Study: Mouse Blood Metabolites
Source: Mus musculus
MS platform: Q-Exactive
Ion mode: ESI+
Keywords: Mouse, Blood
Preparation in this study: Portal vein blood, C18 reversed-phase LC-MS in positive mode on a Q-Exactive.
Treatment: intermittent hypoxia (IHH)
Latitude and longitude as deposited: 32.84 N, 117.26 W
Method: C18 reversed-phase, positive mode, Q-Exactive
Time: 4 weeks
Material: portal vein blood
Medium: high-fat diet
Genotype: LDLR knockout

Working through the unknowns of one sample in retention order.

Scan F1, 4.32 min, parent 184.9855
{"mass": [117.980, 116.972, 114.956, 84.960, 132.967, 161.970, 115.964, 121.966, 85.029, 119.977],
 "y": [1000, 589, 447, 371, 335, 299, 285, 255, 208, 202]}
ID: Reads as inorganic or metal-containing ion.

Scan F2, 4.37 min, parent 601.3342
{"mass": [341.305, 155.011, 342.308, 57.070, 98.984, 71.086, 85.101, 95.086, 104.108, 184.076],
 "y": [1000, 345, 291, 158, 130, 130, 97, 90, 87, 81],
 "assignment": ["C21H41O3+", "C3H8O5P+", "", "C4H9+", "H4O4P+", "C5H11+", "C6H13+", "C7H11+", "", ""]}
ID: Probably LPI 18:0, C27H53O12P, as [M+H]+.

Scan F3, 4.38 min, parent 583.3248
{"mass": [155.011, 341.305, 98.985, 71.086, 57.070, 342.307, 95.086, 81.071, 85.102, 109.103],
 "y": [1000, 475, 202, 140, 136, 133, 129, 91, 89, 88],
 "assignment": ["C3H8O5P+", "C21H41O3+", "H4O4P+", "C5H11+", "C4H9+", "", "C7H11+", "C6H9+", "C6H13+", ""]}
ID: Probably LPI 18:0, C27H53O12P, as [M+H-H2O]+.

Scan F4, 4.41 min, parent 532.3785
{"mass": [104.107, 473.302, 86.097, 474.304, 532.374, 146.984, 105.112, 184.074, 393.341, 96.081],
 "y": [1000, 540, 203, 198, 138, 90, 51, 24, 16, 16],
 "assignment": ["C5H14NO+", "C23H47NaO6P+ loss of C3H9N", "C5H12N+", "", "C26H56NNaO6P+ (precursor)", "C4H4O4P+", "", "", "", ""]}
ID: Probably LPC O-18:0, C26H56NO6P, as [M+Na]+.

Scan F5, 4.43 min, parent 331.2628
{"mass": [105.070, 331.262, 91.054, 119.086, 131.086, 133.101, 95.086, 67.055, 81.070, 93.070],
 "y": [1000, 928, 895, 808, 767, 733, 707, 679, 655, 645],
 "assignment": ["C8H9+", "C22H35O2+ (precursor)", "C7H7+", "C9H11+", "C10H11+", "C10H13+", "C7H11+", "C5H7+", "C6H9+", "C7H9+"]}
ID: Likely formula C22H34O2 ([M+H]+, ion C22H35O2+).

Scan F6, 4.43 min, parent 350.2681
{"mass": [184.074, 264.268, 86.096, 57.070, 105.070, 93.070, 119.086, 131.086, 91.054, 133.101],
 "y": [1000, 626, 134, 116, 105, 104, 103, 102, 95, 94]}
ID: Precursor loses C3H2O3 to 264.268. By mass alone: 133.101 C10H13+, 131.086 C10H11+, 119.086 C9H11+, 105.070 C8H9+, 93.070 C7H9+, 91.054 C7H7+, 86.096 C5H12N+, 57.070 C4H9+.

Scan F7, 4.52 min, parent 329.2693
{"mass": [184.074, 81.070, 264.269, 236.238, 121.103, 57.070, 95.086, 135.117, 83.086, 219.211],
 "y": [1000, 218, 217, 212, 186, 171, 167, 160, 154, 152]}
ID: By mass alone: 95.086 C7H11+, 83.086 C6H11+, 81.070 C6H9+, 57.070 C4H9+.

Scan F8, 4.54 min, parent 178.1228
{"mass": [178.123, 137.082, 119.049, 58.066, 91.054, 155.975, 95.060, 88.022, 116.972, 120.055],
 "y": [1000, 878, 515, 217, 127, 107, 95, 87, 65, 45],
 "assignment": ["C11H16NO+ (precursor)", "C8H11NO+•", "C8H7O+ loss of C3H9N", "C3H8N+", "C7H7+ loss of C4H9NO", "", "", "", "", ""]}
ID: Likely formula C11H16NO ([M]+, ion C11H16NO+). This scan alone may not settle the call.
Possible structures for C11H16NO [M]+ (probability): 0.27 (2-formylphenyl)methyl-trimethylazanium, C[N+](C)(C)Cc1ccccc1C=O; 0.15 trimethyl(phenacyl)azanium, C[N+](C)(C)CC(=O)c1ccccc1; 0.13 (3-formylphenyl)methyl-trimethylazanium, C[N+](C)(C)Cc1cccc(C=O)c1; 0.04 (4-formylphenyl)methyl-trimethylazanium, C[N+](C)(C)Cc1ccc(C=O)cc1; 0.41 something else

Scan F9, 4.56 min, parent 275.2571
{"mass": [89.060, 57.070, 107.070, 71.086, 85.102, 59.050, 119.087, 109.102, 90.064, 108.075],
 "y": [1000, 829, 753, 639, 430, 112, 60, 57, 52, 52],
 "assignment": ["", "C4H9+", "C4H11O3+", "C5H11+", "C6H13+", "C3H7O+", "", "C8H13+", "", ""]}
ID: Likely 2-(2-dodecoxyethoxy)ethanol, CCCCCCCCCCCCOCCOCCO or a close isomer (C16H34O3, [M+H]+).
Possible structures for C16H34O3 [M+H]+ (probability): 0.76 2-(2-dodecoxyethoxy)ethanol, CCCCCCCCCCCCOCCOCCO; 0.24 something else

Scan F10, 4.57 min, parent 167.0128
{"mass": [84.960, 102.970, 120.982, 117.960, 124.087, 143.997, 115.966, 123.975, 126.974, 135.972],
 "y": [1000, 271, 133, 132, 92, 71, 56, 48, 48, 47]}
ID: Reads as inorganic or metal-containing ion.

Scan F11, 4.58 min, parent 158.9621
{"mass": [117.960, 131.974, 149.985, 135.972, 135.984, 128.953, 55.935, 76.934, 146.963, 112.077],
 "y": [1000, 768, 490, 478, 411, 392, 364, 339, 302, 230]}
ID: Reads as inorganic or metal-containing ion.

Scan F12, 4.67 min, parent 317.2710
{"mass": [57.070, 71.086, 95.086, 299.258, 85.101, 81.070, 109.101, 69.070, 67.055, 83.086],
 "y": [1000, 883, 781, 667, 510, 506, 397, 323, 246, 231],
 "assignment": ["C4H9+", "C5H11+", "C7H11+", "C18H35O3+ loss of H2O", "C6H13+", "C6H9+", "C8H13+", "C5H9+", "C5H7+", "C6H11+"]}
ID: A weak lead: MG 15:0, C18H36O4, [M+H]+.

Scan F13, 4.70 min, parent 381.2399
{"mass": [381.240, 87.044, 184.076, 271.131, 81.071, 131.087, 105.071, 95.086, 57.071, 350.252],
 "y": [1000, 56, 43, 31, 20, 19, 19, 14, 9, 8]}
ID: Tentative formulas, best first: C20H33N2O5+ (score 0.09, explains 72%). By mass alone: 105.071 C8H9+, 95.086 C7H11+, 87.044 C4H7O2+, 81.071 C6H9+, 57.071 C4H9+.

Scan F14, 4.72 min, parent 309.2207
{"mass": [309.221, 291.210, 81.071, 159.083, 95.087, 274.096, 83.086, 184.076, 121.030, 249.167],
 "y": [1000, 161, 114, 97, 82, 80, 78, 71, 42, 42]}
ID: Precursor loses H2O to 291.210. By mass alone: 95.087 C7H11+, 83.086 C6H11+, 81.071 C6H9+.

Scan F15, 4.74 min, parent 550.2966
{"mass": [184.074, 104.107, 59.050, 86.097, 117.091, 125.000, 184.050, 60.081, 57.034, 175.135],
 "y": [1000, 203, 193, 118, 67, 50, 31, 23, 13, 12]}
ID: Tentative formulas, best first: C27H45NNaO9+ (score 0.18, explains 100%). By mass alone: 104.107 C5H14NO+, 86.097 C5H12N+, 59.050 C3H7O+.

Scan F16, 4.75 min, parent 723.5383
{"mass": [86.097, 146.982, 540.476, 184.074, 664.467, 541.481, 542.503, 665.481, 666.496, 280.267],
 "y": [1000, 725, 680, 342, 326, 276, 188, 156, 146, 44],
 "assignment": ["C5H12N+", "C2H5NaO4P+", "", "", "C36H68NNaO6P+ loss of C3H9N", "", "", "", "", ""]}
ID: Probably SM 34:2;O2, C39H77N2O6P, as [M+Na]+.

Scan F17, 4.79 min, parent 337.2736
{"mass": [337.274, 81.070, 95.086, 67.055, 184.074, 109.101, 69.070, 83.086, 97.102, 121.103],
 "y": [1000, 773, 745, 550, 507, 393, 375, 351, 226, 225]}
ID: By mass alone: 109.101 C8H13+, 97.102 C7H13+, 95.086 C7H11+, 83.086 C6H11+, 81.070 C6H9+, 69.070 C5H9+, 67.055 C5H7+.

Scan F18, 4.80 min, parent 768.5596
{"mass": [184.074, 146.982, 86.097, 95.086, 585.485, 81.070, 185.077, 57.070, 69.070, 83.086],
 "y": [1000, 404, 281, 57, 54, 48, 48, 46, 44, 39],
 "assignment": ["C5H15NO4P+", "", "C5H12N+", "C7H11+", "C38H65O4+", "C6H9+", "", "C4H9+", "C5H9+", ""]}
ID: Best ion formula, uncertain: C43H79NO8P+.

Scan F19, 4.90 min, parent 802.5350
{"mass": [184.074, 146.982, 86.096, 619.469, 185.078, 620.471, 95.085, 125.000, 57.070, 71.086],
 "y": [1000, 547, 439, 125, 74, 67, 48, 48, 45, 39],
 "assignment": ["", "C2H5NaO4P+", "C5H12N+", "", "", "", "C7H11+", "", "C4H9+", ""]}
ID: Best ion formula, uncertain: C44H78NNaO8P+.

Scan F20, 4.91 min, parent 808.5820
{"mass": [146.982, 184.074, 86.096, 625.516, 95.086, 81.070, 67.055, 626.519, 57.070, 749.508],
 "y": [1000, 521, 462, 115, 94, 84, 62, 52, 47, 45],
 "assignment": ["C2H5NaO4P+", "", "C5H12N+", "", "C7H11+", "C6H9+", "C5H7+", "", "C4H9+", "C41H75NaO8P+ loss of C3H9N"]}
ID: Likely formula C44H84NO8P ([M+Na]+, ion C44H84NNaO8P+).

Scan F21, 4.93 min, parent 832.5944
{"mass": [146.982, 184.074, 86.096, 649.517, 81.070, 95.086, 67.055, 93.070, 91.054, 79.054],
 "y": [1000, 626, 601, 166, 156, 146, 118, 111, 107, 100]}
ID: By mass alone: 95.086 C7H11+, 93.070 C7H9+, 91.054 C7H7+, 86.096 C5H12N+, 81.070 C6H9+, 79.054 C6H7+, 67.055 C5H7+.

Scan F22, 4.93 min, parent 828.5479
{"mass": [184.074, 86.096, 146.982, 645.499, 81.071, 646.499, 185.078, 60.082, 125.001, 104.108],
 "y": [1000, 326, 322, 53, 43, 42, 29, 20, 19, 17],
 "assignment": ["C5H15NO4P+", "C5H12N+", "", "", "C6H9+", "", "", "", "", ""]}
ID: Probably PC 40:9, C48H78NO8P, as [M+H]+.

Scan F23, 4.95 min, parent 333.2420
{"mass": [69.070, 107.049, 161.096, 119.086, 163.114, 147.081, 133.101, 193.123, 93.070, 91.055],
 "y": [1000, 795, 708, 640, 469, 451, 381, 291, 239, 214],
 "assignment": ["C5H9+", "C7H7O+", "C11H13O+", "C9H11+", "", "C10H11O+", "C10H13+", "C12H17O2+", "C7H9+", "C7H7+"]}
ID: A weak lead: FA 20:5;O methyl ester, C21H32O3, [M+H]+.

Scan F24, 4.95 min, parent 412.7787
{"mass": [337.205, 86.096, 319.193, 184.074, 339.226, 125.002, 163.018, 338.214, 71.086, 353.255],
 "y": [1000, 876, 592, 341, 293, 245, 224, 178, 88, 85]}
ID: By mass alone: 86.096 C5H12N+, 71.086 C5H11+.

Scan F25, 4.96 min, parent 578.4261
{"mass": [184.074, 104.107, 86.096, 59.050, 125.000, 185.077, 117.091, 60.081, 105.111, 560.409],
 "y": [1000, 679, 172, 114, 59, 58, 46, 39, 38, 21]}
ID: By mass alone: 104.107 C5H14NO+, 86.096 C5H12N+, 59.050 C3H7O+.

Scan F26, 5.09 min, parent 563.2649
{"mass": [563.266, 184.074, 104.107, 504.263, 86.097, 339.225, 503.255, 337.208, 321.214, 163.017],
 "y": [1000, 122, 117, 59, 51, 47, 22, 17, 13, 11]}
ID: By mass alone: 104.107 C5H14NO+, 86.097 C5H12N+.

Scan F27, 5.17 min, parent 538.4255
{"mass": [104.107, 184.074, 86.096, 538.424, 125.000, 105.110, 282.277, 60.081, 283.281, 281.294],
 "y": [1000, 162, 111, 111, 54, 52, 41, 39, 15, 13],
 "assignment": ["C5H14NO+", "C5H15NO4P+", "C5H12N+", "C28H61NO6P+ (precursor)", "C2H6O4P+", "", "C18H36NO+", "", "", ""]}
ID: Likely formula C28H60NO6P ([M+H]+, ion C28H61NO6P+).

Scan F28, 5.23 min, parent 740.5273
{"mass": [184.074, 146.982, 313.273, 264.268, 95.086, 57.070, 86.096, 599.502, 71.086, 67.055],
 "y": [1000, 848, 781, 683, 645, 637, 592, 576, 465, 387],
 "assignment": ["C5H15NO4P+", "", "C19H37O3+", "C18H34N+", "C7H11+", "C4H9+", "C5H12N+", "C39H67O4+", "C5H11+", "C5H7+"]}
ID: Best ion formula, uncertain: C41H75NO8P+. This scan alone may not settle the call.

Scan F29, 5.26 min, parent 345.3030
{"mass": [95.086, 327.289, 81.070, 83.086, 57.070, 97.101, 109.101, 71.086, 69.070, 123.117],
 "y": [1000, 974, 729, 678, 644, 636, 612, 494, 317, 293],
 "assignment": ["C7H11+", "C20H39O3+ loss of H2O", "C6H9+", "C6H11+", "C4H9+", "C7H13+", "C8H13+", "C5H11+", "C5H9+", "C9H15+"]}
ID: Probably MG 17:0, C20H40O4, as [M+H]+.

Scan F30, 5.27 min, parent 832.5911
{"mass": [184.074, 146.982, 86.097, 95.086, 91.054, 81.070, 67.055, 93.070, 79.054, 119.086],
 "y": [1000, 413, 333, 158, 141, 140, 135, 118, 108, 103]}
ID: By mass alone: 119.086 C9H11+, 95.086 C7H11+, 93.070 C7H9+, 91.054 C7H7+, 86.097 C5H12N+, 81.070 C6H9+, 79.054 C6H7+, 67.055 C5H7+.
